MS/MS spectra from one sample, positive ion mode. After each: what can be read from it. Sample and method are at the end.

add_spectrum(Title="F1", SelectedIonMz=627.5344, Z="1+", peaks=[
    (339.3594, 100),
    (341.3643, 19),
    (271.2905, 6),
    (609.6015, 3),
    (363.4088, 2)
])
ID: Tentative composition C41H71O4+. A better scan would help confirm this. Retention 49.3 min.

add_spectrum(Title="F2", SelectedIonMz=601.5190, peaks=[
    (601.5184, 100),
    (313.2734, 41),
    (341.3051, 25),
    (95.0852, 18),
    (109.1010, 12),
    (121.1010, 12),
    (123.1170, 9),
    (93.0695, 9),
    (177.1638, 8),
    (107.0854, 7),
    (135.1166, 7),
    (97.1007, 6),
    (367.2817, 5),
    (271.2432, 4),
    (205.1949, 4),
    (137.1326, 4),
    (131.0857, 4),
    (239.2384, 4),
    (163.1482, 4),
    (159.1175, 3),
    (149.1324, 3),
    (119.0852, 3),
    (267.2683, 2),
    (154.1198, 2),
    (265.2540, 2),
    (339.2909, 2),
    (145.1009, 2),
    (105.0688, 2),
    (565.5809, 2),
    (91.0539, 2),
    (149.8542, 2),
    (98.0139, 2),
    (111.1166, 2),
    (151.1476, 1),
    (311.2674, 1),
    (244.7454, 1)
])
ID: Tentative composition C39H69O4+. Retention 49.2 min.
Peak formulas, by exact mass: 601.5184 = C39H69O4+ precursor; 341.3051 = C21H41O3+; 313.2734 = C19H37O3+; 267.2683 = C18H35O+; 205.1949 = C15H25+; 177.1638 = C13H21+; 163.1482 = C12H19+; 159.1175 = C12H15+; 149.1324 = C11H17+; 145.1009 = C11H13+; 137.1326 = C10H17+; 135.1166 = C10H15+; 131.0857 = C10H11+; 123.1170 = C9H15+; 121.1010 = C9H13+; 119.0852 = C9H11+; 109.1010 = C8H13+; 107.0854 = C8H11+; 97.1007 = C7H13+; 95.0852 = C7H11+; 93.0695 = C7H9+; 91.0539 = C7H7+

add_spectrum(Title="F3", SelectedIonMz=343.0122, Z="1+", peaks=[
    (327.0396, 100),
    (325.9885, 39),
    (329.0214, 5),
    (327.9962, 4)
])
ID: Reads as inorganic or metal-containing ion. A better scan would help confirm this. Confidence 0.78. Retention 51.1 min.

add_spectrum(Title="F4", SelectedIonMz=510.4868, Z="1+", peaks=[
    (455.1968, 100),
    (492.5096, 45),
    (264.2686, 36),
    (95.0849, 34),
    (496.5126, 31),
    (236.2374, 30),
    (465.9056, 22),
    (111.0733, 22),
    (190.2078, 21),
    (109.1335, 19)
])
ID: Tentative composition C32H64NO3+. Retention 53.1 min.

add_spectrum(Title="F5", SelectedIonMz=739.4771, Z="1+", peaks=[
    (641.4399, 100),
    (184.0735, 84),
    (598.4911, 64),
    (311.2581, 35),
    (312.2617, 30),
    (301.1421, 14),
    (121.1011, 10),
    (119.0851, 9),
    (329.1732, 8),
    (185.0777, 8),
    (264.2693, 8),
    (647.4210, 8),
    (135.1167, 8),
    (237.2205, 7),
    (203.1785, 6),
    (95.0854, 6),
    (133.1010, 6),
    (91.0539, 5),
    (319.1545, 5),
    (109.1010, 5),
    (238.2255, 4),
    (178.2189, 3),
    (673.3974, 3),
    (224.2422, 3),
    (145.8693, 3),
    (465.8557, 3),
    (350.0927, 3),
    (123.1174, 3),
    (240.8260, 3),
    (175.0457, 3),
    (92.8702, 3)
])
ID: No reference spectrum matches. No formula scored well. By mass alone: 135.1167 C10H15+, 133.1010 C10H13+, 121.1011 C9H13+, 119.0851 C9H11+, 95.0854 C7H11+, 91.0539 C7H7+. Retention 51.6 min.

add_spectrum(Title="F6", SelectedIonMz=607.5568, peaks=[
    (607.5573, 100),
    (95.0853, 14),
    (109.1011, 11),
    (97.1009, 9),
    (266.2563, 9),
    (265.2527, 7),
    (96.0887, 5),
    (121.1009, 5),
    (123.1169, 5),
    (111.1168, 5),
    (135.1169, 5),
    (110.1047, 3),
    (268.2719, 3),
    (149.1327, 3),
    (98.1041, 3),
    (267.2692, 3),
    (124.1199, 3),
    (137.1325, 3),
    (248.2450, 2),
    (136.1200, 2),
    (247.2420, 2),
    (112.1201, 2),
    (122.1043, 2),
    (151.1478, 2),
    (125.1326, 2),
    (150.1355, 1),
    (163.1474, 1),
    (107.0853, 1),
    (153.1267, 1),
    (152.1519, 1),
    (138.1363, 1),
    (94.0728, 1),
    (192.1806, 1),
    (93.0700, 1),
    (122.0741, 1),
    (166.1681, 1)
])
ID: Tentative composition C39H73O4+. What was isolated is the M+2 isotope of that ion. Confidence 0.56. Retention 52.9 min.

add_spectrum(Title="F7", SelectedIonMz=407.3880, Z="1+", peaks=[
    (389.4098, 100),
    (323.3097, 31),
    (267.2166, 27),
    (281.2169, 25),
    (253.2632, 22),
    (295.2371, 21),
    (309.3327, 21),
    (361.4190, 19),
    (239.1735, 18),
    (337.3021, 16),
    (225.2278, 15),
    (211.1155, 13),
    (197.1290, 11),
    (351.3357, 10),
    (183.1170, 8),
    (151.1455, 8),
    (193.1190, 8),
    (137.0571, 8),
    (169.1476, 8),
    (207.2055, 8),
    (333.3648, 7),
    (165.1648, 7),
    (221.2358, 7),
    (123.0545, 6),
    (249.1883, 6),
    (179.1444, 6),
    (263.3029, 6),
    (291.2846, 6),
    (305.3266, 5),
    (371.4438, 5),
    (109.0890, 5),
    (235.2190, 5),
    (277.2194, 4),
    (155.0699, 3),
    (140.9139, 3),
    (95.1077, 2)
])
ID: Composition C27H51O2+; not identified further. A better scan would help confirm this. Much of the strong signal is not assigned to this ion. Retention 48.7 min.

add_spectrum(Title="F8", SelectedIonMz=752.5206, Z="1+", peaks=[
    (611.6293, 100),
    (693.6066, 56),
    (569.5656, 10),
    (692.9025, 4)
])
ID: Tentative composition C40H76NNaO8P+. This ion alone may not settle the call. Much of the strong signal is not assigned to this ion. Retention 53.3 min.

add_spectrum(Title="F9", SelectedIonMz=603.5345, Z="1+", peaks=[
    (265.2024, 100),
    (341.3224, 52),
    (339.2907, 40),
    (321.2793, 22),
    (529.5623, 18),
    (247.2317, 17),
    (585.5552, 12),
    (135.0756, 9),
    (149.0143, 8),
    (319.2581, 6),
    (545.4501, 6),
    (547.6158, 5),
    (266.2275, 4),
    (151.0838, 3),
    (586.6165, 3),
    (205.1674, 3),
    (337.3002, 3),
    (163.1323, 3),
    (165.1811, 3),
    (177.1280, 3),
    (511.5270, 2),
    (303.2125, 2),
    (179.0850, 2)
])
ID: Tentative composition C39H71O4+. Retention 51.1 min.

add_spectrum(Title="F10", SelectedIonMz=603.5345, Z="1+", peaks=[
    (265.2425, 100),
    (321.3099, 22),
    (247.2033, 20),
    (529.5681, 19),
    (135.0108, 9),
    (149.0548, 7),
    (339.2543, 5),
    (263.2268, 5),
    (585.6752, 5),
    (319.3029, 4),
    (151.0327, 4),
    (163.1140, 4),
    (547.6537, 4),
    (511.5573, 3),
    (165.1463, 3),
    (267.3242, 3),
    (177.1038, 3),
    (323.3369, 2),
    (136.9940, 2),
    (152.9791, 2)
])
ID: Tentative composition C39H71O4+. Retention 50.0 min.

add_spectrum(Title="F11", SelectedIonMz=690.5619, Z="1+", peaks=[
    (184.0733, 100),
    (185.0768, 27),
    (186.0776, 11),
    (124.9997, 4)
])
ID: Tentative composition C38H78N2O6P+. What was isolated is the M+1 isotope of that ion. Confidence 0.64. Retention 49.9 min.

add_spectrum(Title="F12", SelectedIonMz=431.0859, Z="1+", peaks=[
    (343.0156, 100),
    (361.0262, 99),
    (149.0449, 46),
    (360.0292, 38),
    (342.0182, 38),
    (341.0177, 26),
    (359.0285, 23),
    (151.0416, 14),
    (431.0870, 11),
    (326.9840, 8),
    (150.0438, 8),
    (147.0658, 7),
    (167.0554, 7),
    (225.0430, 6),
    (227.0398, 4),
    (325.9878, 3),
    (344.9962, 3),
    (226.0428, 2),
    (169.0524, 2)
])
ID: Reads as metal adduct ion. Confidence 0.54. Retention 51.0 min.

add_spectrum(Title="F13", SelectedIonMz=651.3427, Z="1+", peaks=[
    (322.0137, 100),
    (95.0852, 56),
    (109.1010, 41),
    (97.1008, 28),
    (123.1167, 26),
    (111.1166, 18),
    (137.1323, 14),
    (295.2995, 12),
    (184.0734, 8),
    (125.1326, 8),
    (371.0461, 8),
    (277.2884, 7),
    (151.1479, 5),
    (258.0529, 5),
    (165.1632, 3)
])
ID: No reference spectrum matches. Tentative formulas, best first: C40H47N2O6+ 0.15. By mass alone: 151.1479 C11H19+, 137.1323 C10H17+, 125.1326 C9H17+, 123.1167 C9H15+, 111.1166 C8H15+, 109.1010 C8H13+, 97.1008 C7H13+, 95.0852 C7H11+. Retention 52.3 min.

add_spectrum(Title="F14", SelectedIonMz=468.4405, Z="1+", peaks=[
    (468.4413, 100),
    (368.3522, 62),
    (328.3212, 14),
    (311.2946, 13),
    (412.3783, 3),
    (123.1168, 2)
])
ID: Tentatively CCCCCCCCCCCCCCCCCC(=O)OCCN1C(C)(C)CC(O)CC1(C)C or a related isomer (C29H57NO3, [M+H]+). Confidence 0.57. Retention 52.0 min.
Ranked candidates for C29H57NO3 [M+H]+: 57% CCCCCCCCCCCCCCCCCC(=O)OCCN1C(C)(C)CC(O)CC1(C)C; 43% none of these
Peak formulas, by exact mass: 468.4413 = C29H58NO3+ precursor; 412.3783 = C25H50NO3+ (C4H8 lost); 368.3522 = C23H46NO2+ (C6H12O lost); 328.3212 = C20H42NO2+ (C9H16O lost); 311.2946 = C20H39O2+ (C9H19NO lost)

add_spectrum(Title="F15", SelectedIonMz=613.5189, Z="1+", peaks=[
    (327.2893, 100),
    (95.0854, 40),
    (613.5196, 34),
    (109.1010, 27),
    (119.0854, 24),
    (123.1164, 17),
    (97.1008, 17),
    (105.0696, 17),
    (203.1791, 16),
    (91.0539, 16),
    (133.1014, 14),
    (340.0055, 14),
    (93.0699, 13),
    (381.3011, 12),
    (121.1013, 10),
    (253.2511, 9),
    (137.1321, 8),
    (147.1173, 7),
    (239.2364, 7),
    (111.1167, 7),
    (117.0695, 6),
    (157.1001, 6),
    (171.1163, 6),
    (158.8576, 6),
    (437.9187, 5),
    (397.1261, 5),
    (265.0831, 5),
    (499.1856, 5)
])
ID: Tentative composition C40H69O4+. Retention 48.3 min.
Peak formulas, by exact mass: 613.5196 = C40H69O4+ precursor; 381.3011 = C23H41O4+; 327.2893 = C20H39O3+; 239.2364 = C16H31O+; 203.1791 = C15H23+; 171.1163 = C13H15+; 147.1173 = C11H15+; 137.1321 = C10H17+; 133.1014 = C10H13+; 123.1164 = C9H15+; 121.1013 = C9H13+; 119.0854 = C9H11+; 117.0695 = C9H9+; 111.1167 = C8H15+; 109.1010 = C8H13+; 105.0696 = C8H9+; 97.1008 = C7H13+; 95.0854 = C7H11+; 93.0699 = C7H9+; 91.0539 = C7H7+

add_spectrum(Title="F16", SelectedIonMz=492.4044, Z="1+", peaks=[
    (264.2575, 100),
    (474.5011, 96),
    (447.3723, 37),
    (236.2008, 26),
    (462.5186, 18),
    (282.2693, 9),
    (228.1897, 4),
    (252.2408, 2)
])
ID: Tentative composition C30H54NO4+. A better scan would help confirm this. Much of the strong signal is not assigned to this ion. Retention 52.9 min.

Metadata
Species: Homo sapiens
MS platform: LTQ Orbitrap Velos
Study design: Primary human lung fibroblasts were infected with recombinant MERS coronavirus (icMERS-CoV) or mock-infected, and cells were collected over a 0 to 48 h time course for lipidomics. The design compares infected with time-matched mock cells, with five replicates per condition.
Treatment: mock infection (no virus)
Time: 36 h
Material: primary lung fibroblasts
Method: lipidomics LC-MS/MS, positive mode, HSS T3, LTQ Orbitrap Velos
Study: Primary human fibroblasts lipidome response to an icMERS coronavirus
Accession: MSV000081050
